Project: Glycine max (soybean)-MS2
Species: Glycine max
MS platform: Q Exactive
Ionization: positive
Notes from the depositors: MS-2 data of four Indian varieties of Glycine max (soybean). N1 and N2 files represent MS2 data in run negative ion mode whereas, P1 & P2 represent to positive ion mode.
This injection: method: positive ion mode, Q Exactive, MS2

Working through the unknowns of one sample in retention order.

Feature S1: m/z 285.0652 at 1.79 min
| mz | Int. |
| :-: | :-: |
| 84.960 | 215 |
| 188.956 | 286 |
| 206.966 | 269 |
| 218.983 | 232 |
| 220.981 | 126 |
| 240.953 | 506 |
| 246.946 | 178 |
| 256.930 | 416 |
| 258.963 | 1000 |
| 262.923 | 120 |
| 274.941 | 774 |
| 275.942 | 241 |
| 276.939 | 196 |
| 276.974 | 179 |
Likely metal adduct ion. Estimated probability 0.63.

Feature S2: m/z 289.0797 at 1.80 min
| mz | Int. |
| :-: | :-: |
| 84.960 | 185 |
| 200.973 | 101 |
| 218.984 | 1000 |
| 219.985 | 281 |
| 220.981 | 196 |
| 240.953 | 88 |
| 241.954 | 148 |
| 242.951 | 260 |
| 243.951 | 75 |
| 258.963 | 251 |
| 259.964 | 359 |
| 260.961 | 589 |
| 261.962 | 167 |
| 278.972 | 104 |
Reads as calcium adduct ion (CaC9H19N3O3S+). Estimated probability 0.53.

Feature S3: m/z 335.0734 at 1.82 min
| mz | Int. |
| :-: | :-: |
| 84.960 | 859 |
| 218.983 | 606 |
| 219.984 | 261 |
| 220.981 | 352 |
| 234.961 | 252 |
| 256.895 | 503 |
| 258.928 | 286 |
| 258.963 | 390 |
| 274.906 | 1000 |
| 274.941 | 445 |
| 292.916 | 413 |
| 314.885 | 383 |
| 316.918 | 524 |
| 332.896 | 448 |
Likely inorganic or metal-containing ion. Estimated probability 0.80.

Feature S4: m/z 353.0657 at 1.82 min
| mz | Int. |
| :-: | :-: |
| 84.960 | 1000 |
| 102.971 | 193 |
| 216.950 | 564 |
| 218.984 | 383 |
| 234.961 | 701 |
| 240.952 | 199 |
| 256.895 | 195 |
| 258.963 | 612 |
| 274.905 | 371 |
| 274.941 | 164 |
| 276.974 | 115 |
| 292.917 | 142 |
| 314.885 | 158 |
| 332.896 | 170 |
Likely inorganic or metal-containing ion. Estimated probability 0.80.

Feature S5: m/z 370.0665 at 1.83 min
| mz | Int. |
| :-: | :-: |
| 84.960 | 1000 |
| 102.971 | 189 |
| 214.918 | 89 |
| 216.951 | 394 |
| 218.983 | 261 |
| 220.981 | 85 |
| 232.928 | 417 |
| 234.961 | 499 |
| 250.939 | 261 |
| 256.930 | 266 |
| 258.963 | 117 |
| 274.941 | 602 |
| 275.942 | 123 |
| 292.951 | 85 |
Likely inorganic or metal-containing ion. Estimated probability 0.80.

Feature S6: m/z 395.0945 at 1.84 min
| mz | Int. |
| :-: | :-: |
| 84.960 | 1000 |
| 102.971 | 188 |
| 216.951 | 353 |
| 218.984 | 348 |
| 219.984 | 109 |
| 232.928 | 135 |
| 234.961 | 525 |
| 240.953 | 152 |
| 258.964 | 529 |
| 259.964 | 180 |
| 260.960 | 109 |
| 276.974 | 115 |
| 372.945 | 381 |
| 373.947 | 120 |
Likely metal adduct ion. Estimated probability 0.56.

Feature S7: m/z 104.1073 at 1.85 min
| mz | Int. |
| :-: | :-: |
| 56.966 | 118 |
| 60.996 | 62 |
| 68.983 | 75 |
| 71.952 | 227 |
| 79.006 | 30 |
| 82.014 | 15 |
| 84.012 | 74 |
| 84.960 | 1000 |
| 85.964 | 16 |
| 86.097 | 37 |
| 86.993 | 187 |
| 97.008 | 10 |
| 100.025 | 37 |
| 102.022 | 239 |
The ion is C5H14NO+. A better scan would help confirm this. Some main peaks are unassigned, so the spectrum may be mixed.

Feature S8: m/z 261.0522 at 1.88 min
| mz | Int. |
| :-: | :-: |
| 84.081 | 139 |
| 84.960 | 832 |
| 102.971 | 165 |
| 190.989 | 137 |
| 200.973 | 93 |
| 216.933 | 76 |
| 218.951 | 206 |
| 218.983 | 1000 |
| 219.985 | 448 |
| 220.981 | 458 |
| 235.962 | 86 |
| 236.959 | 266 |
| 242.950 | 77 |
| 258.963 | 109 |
Likely inorganic or metal-containing ion. Estimated probability 0.80.

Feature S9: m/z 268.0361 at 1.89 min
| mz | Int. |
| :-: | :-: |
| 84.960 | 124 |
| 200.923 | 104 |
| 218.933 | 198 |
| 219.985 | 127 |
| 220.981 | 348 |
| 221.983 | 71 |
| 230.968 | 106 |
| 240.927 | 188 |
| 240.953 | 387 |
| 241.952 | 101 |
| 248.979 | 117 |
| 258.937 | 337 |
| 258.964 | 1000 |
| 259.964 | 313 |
Likely inorganic or metal-containing ion. Estimated probability 0.80.

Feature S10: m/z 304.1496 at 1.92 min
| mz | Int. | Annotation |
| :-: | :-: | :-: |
| 114.055 | 254 | C5H8NO2+ |
| 122.925 | 51 |  |
| 141.102 | 93 | C7H13N2O+ |
| 142.086 | 51 | C7H12NO2+ |
| 155.019 | 41 |  |
| 157.097 | 56 | C7H13N2O2+ |
| 168.113 | 40 |  |
| 173.030 | 36 |  |
| 185.092 | 1000 | C8H13N2O3+ |
| 186.076 | 45 | C8H12NO4+ |
| 186.095 | 88 |  |
| 203.103 | 60 | C8H15N2O4+ |
| 240.134 | 56 | C11H18N3O3+ |
| 286.139 | 154 | C12H20N3O5+ |
Likely Nicotianamine, NC(CCNC(CCN1CCC1C(=O)O)C(=O)O)C(=O)O (C12H21N3O6, [M+H]+). Class: Carboxylic acids and derivatives. Estimated probability 0.74.
Structure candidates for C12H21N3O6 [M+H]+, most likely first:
- Nicotianamine, NC(CCNC(CCN1CCC1C(=O)O)C(=O)O)C(=O)O: 0.74
- not listed: 0.26

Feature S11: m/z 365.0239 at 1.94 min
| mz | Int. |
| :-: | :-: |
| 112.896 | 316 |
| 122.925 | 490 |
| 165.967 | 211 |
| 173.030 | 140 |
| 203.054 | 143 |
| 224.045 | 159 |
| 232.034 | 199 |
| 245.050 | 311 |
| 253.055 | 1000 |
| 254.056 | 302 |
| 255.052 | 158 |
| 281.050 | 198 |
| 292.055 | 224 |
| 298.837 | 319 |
Likely inorganic or metal-containing ion. A better scan would help confirm this. Estimated probability 0.78.

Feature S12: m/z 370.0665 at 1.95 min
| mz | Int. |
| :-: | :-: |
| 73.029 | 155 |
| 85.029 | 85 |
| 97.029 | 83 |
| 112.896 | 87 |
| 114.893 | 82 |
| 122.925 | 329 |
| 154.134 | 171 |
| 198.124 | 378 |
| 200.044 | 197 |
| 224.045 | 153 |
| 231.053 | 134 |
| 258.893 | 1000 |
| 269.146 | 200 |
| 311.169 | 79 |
Likely inorganic or metal-containing ion. A better scan would help confirm this. Estimated probability 0.78.

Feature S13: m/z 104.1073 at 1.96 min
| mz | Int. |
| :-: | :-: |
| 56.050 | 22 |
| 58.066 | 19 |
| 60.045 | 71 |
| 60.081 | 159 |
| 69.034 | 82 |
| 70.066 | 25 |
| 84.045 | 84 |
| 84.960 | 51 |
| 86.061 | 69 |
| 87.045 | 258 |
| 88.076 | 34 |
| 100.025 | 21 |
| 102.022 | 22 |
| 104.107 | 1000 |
The ion is C5H14NO+.

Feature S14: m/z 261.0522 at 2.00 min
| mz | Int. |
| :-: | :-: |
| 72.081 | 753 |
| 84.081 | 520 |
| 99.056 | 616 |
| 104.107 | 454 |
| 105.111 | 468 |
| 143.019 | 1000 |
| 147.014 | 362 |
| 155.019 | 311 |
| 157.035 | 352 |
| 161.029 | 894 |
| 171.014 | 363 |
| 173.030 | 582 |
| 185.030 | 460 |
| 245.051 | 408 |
Likely inorganic or metal-containing ion. A better scan would help confirm this. Estimated probability 0.78.

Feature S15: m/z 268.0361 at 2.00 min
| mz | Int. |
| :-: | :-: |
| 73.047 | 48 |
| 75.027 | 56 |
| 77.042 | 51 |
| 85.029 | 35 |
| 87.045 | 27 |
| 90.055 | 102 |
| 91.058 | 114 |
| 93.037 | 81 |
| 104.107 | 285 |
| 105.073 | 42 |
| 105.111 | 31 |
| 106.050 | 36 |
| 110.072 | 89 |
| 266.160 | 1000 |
Likely inorganic or metal-containing ion. A better scan would help confirm this. Estimated probability 0.78.

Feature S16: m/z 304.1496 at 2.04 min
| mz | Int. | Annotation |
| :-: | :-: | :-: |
| 114.055 | 250 | C5H8NO2+ |
| 141.102 | 92 | C7H13N2O+ |
| 142.086 | 48 | C7H12NO2+ |
| 143.081 | 130 | C6H11N2O2+ |
| 155.019 | 103 |  |
| 157.097 | 59 | C7H13N2O2+ |
| 173.029 | 94 |  |
| 185.092 | 1000 | C8H13N2O3+ |
| 186.076 | 49 | C8H12NO4+ |
| 186.095 | 89 |  |
| 196.108 | 44 | C9H14N3O2+ |
| 203.102 | 58 | C8H15N2O4+ |
| 240.134 | 57 | C11H18N3O3+ |
| 286.139 | 146 | C12H20N3O5+ |
Likely Nicotianamine, NC(CCNC(CCN1CCC1C(=O)O)C(=O)O)C(=O)O (C12H21N3O6, [M+H]+). Class: Carboxylic acids and derivatives. Estimated probability 0.73.
Structure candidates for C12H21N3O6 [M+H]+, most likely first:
- Nicotianamine, NC(CCNC(CCN1CCC1C(=O)O)C(=O)O)C(=O)O: 0.73
- not listed: 0.27

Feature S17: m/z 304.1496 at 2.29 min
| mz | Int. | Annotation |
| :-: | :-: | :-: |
| 114.055 | 256 | C5H8NO2+ |
| 141.102 | 109 | C7H13N2O+ |
| 142.086 | 51 | C7H12NO2+ |
| 143.081 | 62 | C6H11N2O2+ |
| 157.097 | 54 | C7H13N2O2+ |
| 168.113 | 42 | C8H14N3O+ |
| 185.092 | 1000 | C8H13N2O3+ |
| 186.076 | 51 | C8H12NO4+ |
| 186.095 | 86 |  |
| 203.103 | 68 | C8H15N2O4+ |
| 240.134 | 55 | C11H18N3O3+ |
| 243.170 | 155 |  |
| 244.174 | 41 |  |
| 286.140 | 154 | C12H20N3O5+ |
Likely Nicotianamine, NC(CCNC(CCN1CCC1C(=O)O)C(=O)O)C(=O)O (C12H21N3O6, [M+H]+). Class: Carboxylic acids and derivatives. Estimated probability 0.73.
Structure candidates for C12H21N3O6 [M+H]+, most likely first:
- Nicotianamine, NC(CCNC(CCN1CCC1C(=O)O)C(=O)O)C(=O)O: 0.73
- not listed: 0.27

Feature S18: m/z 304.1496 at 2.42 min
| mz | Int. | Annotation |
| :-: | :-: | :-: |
| 61.029 | 116 | C2H5O2+ |
| 85.029 | 203 | C4H5O2+ |
| 97.029 | 74 | C5H5O2+ |
| 114.055 | 251 | C5H8NO2+ |
| 127.039 | 84 | C6H7O3+ |
| 128.023 | 92 |  |
| 141.102 | 98 | C7H13N2O+ |
| 143.081 | 83 | C6H11N2O2+ |
| 185.092 | 1000 | C8H13N2O3+ |
| 186.095 | 83 |  |
| 243.170 | 563 |  |
| 244.173 | 149 |  |
| 263.007 | 69 |  |
| 286.139 | 144 | C12H20N3O5+ |
[M+H]+ of C12H21N3O6; a weak lead is Nicotianamine, NC(CCNC(CCN1CCC1C(=O)O)C(=O)O)C(=O)O or something close to it. Class: Carboxylic acids and derivatives. Estimated probability 0.52.
Structure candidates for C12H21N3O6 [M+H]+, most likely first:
- Nicotianamine, NC(CCNC(CCN1CCC1C(=O)O)C(=O)O)C(=O)O: 0.37
- not listed: 0.63

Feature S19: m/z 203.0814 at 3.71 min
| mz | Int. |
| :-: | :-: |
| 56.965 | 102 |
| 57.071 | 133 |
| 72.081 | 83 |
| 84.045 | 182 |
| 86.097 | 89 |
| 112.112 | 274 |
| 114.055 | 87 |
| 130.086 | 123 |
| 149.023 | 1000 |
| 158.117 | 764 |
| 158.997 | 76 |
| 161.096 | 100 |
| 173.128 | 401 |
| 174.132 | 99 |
Ion formula probably C11H11N2O2+. A better scan would help confirm this. Some main peaks are unassigned, so the spectrum may be mixed.

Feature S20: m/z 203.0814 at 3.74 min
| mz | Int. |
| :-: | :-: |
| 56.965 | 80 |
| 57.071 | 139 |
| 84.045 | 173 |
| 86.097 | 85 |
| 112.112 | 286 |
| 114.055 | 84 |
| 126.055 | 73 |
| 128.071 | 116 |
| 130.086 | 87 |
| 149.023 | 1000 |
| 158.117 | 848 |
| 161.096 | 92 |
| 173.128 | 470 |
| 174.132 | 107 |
Ion formula probably C11H11N2O2+. A better scan would help confirm this. Some main peaks are unassigned, so the spectrum may be mixed.

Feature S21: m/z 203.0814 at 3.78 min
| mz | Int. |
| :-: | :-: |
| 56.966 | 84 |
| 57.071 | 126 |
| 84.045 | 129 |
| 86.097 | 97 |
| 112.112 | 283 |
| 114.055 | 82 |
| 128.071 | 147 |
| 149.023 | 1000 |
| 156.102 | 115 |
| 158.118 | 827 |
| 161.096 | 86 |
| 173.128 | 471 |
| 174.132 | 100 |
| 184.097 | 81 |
Ion formula probably C11H11N2O2+. A better scan would help confirm this. Some main peaks are unassigned, so the spectrum may be mixed.

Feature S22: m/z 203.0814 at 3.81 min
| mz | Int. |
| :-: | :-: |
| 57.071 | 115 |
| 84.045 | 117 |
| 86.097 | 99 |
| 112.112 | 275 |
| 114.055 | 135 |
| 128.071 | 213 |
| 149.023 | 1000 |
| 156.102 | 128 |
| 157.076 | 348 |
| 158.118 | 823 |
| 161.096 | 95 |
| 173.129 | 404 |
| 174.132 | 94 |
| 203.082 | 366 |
Ion formula probably C11H11N2O2+. A better scan would help confirm this. Some main peaks are unassigned, so the spectrum may be mixed.

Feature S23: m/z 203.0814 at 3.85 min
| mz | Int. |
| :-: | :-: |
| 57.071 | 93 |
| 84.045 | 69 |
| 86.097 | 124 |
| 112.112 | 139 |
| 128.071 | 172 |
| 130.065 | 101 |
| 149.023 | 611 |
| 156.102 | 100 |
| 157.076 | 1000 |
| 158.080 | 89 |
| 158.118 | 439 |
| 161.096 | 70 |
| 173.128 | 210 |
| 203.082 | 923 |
Ion formula probably C11H11N2O2+. A better scan would help confirm this.

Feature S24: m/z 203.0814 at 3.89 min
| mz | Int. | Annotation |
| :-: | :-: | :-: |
| 86.097 | 84 |  |
| 112.112 | 40 |  |
| 114.055 | 32 |  |
| 128.071 | 65 |  |
| 130.065 | 78 | C9H8N+ |
| 149.023 | 245 |  |
| 156.101 | 38 |  |
| 157.076 | 993 | C10H9N2+ |
| 158.061 | 30 |  |
| 158.080 | 112 |  |
| 158.117 | 129 |  |
| 173.128 | 48 |  |
| 185.071 | 43 | C11H9N2O+ |
| 203.081 | 1000 | C11H11N2O2+ precursor |
C11H11N2O2+; most likely C11H10N2O2 as [M+H]+. No structure assigned. Estimated probability 0.82.

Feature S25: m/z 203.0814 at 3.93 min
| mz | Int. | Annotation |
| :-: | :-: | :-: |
| 56.965 | 35 |  |
| 86.097 | 77 |  |
| 88.991 | 25 |  |
| 112.112 | 23 |  |
| 128.071 | 43 |  |
| 130.065 | 84 | C9H8N+ |
| 149.023 | 172 |  |
| 157.076 | 1000 | C10H9N2+ |
| 158.060 | 27 |  |
| 158.080 | 108 |  |
| 158.117 | 65 |  |
| 181.009 | 65 |  |
| 185.071 | 49 | C11H9N2O+ |
| 203.081 | 993 | C11H11N2O2+ precursor |
C11H11N2O2+; most likely C11H10N2O2 as [M+H]+. No structure assigned. A better scan would help confirm this. Estimated probability 0.82.

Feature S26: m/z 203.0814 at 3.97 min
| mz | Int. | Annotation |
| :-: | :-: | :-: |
| 56.966 | 47 |  |
| 70.981 | 35 |  |
| 86.097 | 80 |  |
| 88.991 | 45 |  |
| 128.071 | 36 |  |
| 130.065 | 81 | C9H8N+ |
| 149.023 | 152 |  |
| 157.076 | 935 | C10H9N2+ |
| 158.080 | 97 |  |
| 158.117 | 53 |  |
| 179.013 | 30 |  |
| 181.009 | 124 |  |
| 185.071 | 40 | C11H9N2O+ |
| 203.081 | 1000 | C11H11N2O2+ precursor |
C11H11N2O2+; most likely C11H10N2O2 as [M+H]+. No structure assigned. Estimated probability 0.88.

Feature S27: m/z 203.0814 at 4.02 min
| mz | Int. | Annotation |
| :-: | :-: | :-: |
| 56.965 | 74 |  |
| 70.981 | 49 |  |
| 86.097 | 80 |  |
| 88.991 | 70 |  |
| 130.065 | 88 | C9H8N+ |
| 149.023 | 187 |  |
| 157.076 | 994 | C10H9N2+ |
| 158.080 | 112 |  |
| 158.117 | 61 |  |
| 179.013 | 48 |  |
| 181.009 | 174 |  |
| 185.071 | 45 | C11H9N2O+ |
| 193.002 | 41 |  |
| 203.081 | 1000 | C11H11N2O2+ precursor |
C11H11N2O2+; most likely C11H10N2O2 as [M+H]+. No structure assigned. Estimated probability 0.85.

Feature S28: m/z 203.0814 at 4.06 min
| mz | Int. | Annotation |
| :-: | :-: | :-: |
| 56.965 | 100 |  |
| 70.981 | 72 |  |
| 86.097 | 99 |  |
| 88.991 | 89 |  |
| 113.019 | 51 |  |
| 130.065 | 91 | C9H8N+ |
| 149.023 | 269 |  |
| 157.076 | 967 | C10H9N2+ |
| 158.079 | 101 |  |
| 158.117 | 89 |  |
| 179.012 | 77 |  |
| 181.008 | 281 |  |
| 193.002 | 59 |  |
| 203.081 | 1000 | C11H11N2O2+ precursor |
C11H11N2O2+; most likely C11H10N2O2 as [M+H]+. No structure assigned. Estimated probability 0.81.

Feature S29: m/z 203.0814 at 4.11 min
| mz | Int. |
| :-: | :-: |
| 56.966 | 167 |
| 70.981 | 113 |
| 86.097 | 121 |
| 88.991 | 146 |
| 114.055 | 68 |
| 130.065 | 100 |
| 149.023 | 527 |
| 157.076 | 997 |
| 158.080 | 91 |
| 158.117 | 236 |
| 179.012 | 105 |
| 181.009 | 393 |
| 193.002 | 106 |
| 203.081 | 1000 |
Ion formula probably C11H11N2O2+. A better scan would help confirm this.
